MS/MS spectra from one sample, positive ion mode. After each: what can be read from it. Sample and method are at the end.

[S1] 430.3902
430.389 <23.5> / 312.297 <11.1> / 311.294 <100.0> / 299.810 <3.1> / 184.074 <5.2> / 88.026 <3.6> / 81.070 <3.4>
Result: Best ion formula, uncertain: C25H52NO4+. (p = 0.87). Retention 441 s.
Candidates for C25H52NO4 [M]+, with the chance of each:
  bis(2-hydroxyethyl)-methyl-(2-octadecanoyloxyethyl)azanium, CCCCCCCCCCCCCCCCCC(=O)OCC[N+](C)(CCO)CCO, p=45%
  other, p=55%
Assigned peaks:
  311.294 C20H39O2+ (C5H13NO2 lost)
  430.389 C25H52NO4+ precursor

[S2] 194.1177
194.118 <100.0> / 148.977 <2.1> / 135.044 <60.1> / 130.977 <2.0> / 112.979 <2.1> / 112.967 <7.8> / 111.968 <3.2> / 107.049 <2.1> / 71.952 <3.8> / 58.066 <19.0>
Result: Composition C11H16NO2+; not identified further. A better scan would help confirm this. (p = 0.97). Retention 441 s.
Candidates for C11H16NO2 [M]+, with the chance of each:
  (4-carboxyphenyl)methyl-trimethylazanium, C[N+](C)(C)Cc1ccc(C(=O)O)cc1, p=47%
  other, p=53%
Assigned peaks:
  58.066 C3H8N+ (C8H8O2 lost)
  135.044 C8H7O2+ (C3H9N lost)
  194.118 C11H16NO2+ precursor

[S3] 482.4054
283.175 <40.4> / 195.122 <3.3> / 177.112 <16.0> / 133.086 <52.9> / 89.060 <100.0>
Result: Ion C25H56NO7+, likely [M+NH4]+ of C25H52O7; structure open. Class: Organooxygen compounds. (p = 0.89). Retention 443 s.
Candidates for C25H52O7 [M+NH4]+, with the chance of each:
  CCCCCCCCCCCCCOCCOCCOCCOCCOCCOCCO, p=27%
  CCCCCCCCCCCC(C)OCCOCCOCCOCCOCCOCCO (in silico), p=8%
  other, p=65%
Assigned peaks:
  283.175 C12H27O7+ (C13H29N lost)

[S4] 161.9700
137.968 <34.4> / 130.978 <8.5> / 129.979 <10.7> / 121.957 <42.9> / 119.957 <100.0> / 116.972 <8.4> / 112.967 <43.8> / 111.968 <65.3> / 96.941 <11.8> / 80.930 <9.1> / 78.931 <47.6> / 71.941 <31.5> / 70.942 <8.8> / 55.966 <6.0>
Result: Reads as inorganic or metal-containing ion. (p = 0.80). Retention 444 s.

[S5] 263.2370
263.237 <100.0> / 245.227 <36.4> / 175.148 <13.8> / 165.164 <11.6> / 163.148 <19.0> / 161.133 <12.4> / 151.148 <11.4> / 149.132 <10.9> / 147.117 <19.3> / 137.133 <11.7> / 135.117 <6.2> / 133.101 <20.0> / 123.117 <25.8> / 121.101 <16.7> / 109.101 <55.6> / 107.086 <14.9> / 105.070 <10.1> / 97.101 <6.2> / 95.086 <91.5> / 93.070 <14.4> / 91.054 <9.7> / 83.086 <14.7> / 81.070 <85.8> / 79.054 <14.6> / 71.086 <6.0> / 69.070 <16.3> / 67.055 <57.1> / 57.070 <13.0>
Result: Composition C18H31O+; not identified further. Class: Fatty Acyls. (p = 1.00). Retention 444 s.
Assigned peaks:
  57.070 C4H9+
  67.055 C5H7+ (C13H24O lost)
  69.070 C5H9+ (C13H22O lost)
  71.086 C5H11+ (C13H20O lost)
  79.054 C6H7+ (C12H24O lost)
  81.070 C6H9+ (C12H22O lost)
  83.086 C6H11+ (C12H20O lost)
  91.054 C7H7+ (C11H24O lost)
  93.070 C7H9+ (C11H22O lost)
  95.086 C7H11+ (C11H20O lost)
  97.101 C7H13+ (C11H18O lost)
  105.070 C8H9+ (C10H22O lost)
  107.086 C8H11+ (C10H20O lost)
  109.101 C8H13+ (C10H18O lost)
  121.101 C9H13+ (C9H18O lost)
  123.117 C9H15+ (C9H16O lost)
  133.101 C10H13+ (C8H18O lost)
  135.117 C10H15+ (C8H16O lost)
  137.133 C10H17+ (C8H14O lost)
  147.117 C11H15+ (C7H16O lost)
  149.132 C11H17+ (C7H14O lost)
  151.148 C11H19+ (C7H12O lost)
  161.133 C12H17+ (C6H14O lost)
  163.148 C12H19+ (C6H12O lost)
  165.164 C12H21+ (C6H10O lost)
  175.148 C13H19+ (C5H12O lost)
  245.227 C18H29+ (H2O lost)
  263.237 C18H31O+ precursor

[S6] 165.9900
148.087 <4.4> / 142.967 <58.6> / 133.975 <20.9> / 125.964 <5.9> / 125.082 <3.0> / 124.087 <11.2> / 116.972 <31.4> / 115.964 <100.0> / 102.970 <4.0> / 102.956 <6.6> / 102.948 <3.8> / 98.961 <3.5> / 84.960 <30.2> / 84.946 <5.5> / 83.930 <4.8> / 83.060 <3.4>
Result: Reads as inorganic or metal-containing ion. (p = 0.80). Retention 446 s.

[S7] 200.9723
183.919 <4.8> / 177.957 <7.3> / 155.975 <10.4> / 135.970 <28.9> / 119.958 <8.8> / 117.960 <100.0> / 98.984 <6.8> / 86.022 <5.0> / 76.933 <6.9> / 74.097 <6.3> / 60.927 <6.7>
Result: Reads as inorganic or metal-containing ion. (p = 0.80). Retention 447 s.

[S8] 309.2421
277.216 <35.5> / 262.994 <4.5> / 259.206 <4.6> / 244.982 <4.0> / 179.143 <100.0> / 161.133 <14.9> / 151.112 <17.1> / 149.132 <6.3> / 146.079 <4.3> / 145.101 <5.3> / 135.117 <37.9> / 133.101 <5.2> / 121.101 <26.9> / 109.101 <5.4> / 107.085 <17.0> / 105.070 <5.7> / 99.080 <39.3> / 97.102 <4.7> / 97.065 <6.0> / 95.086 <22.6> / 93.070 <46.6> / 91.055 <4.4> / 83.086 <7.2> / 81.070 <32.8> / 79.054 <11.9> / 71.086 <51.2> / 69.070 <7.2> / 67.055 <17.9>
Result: A weak lead: FA 18:3;O methyl ester, C19H32O3, [M+H]+. (p = 0.65). Retention 448 s.
Assigned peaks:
  67.055 C5H7+
  69.070 C5H9+
  71.086 C5H11+
  79.054 C6H7+
  81.070 C6H9+
  83.086 C6H11+
  91.055 C7H7+
  93.070 C7H9+
  95.086 C7H11+
  97.065 C6H9O+
  97.102 C7H13+
  99.080 C6H11O+
  105.070 C8H9+
  107.085 C8H11+
  109.101 C8H13+
  121.101 C9H13+ (C10H20O3 lost)
  133.101 C10H13+ (C9H20O3 lost)
  135.117 C10H15+ (C9H18O3 lost)
  145.101 C11H13+ (C8H20O3 lost)
  149.132 C11H17+ (C8H16O3 lost)
  151.112 C10H15O+ (C9H18O2 lost)
  161.133 C12H17+ (C7H16O3 lost)
  179.143 C12H19O+ (C7H14O2 lost)
  259.206 C18H27O+ (CH6O2 lost)
  277.216 C18H29O2+ (CH4O lost)

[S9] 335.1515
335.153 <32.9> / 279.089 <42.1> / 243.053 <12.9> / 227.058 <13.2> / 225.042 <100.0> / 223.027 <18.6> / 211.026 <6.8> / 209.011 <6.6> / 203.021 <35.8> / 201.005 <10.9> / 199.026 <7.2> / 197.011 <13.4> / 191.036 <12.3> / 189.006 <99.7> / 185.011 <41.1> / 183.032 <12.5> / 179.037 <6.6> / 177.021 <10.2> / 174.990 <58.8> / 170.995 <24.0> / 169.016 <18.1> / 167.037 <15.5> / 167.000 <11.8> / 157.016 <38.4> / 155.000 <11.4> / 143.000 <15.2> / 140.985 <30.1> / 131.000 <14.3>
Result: Reads as nickel adduct ion (NiC16H27N3O+). (p = 0.84). Retention 448 s.

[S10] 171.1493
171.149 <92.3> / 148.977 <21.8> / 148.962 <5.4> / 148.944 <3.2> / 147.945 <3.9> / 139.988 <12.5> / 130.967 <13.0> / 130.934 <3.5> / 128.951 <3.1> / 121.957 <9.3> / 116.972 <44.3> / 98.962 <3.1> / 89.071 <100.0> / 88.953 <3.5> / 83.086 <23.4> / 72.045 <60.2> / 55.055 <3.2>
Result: Tentatively 3-Cyclohexyl-1,1-dimethylurea, CN(C)C(=O)NC1CCCCC1 (C9H18N2O, [M+H]+). (p = 0.57). Retention 450 s.
Candidates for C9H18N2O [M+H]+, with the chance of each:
  3-Cyclohexyl-1,1-dimethylurea, CN(C)C(=O)NC1CCCCC1, p=57%
  other, p=43%
Assigned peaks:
  72.045 C3H6NO+ (C6H13N lost)
  83.086 C6H11+ (C3H8N2O lost)
  89.071 C3H9N2O+ (C6H10 lost)
  171.149 C9H19N2O+ precursor

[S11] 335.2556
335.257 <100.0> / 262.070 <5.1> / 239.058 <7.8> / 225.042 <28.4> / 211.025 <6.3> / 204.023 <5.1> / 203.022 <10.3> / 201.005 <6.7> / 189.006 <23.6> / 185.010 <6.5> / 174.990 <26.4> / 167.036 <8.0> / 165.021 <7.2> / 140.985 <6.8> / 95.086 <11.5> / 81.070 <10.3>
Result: Composition C19H36NaO3+; not identified further. This ion alone may not settle the call. Retention 451 s.

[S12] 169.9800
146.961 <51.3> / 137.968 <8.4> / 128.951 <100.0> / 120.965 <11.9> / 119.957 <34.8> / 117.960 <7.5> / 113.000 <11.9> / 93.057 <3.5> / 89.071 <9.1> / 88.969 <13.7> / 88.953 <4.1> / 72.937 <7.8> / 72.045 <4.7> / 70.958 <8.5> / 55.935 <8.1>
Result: Reads as inorganic or metal-containing ion. (p = 0.80). Retention 451 s.

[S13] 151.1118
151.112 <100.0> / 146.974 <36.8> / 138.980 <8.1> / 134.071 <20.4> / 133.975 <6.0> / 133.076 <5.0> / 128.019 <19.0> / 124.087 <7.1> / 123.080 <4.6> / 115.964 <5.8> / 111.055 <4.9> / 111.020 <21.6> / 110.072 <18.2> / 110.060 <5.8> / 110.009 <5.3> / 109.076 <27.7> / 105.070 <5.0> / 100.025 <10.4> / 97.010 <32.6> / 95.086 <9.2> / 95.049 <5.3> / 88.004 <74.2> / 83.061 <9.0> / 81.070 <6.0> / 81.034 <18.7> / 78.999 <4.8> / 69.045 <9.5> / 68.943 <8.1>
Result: Best ion formula, uncertain: C10H15O+. Retention 452 s.

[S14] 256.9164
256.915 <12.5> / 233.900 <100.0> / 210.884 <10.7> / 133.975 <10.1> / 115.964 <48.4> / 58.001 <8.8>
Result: Reads as inorganic or metal-containing ion. A better scan would help confirm this. (p = 0.78). Retention 454 s.

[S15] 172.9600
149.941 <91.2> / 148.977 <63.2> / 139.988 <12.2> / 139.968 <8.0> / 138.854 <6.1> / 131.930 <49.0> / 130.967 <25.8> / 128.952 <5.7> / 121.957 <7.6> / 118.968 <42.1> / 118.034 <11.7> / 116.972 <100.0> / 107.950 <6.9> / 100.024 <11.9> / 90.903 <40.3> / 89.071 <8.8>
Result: Reads as inorganic or metal-containing ion. (p = 0.80). Retention 454 s.

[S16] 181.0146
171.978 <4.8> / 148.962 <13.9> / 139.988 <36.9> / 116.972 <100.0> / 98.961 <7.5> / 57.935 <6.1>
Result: Reads as inorganic or metal-containing ion. (p = 0.80). Retention 455 s.

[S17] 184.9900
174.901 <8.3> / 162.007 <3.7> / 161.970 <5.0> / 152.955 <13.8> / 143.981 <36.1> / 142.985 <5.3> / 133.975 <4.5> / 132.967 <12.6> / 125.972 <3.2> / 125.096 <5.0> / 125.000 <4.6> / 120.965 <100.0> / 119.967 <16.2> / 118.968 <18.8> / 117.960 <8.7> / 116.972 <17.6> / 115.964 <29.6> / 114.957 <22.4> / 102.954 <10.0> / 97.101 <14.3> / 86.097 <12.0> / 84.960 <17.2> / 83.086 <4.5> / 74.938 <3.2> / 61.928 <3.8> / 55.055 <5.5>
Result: Reads as inorganic or metal-containing ion. (p = 0.80). Retention 456 s.

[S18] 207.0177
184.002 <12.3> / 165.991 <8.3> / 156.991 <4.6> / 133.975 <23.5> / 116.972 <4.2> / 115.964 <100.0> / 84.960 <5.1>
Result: Reads as inorganic or metal-containing ion. (p = 0.80). Retention 456 s.

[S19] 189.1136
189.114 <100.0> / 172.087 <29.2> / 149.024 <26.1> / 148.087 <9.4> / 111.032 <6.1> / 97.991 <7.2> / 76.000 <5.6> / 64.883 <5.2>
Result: Composition C10H13N4+; not identified further. Retention 456 s.

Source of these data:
Source: Mus musculus
Acquired on: Q Exactive
Preparation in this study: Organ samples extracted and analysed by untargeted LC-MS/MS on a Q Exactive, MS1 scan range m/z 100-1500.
Material: thymus
Sex: female
Study: ABX 3D Mouse Plates 22-28
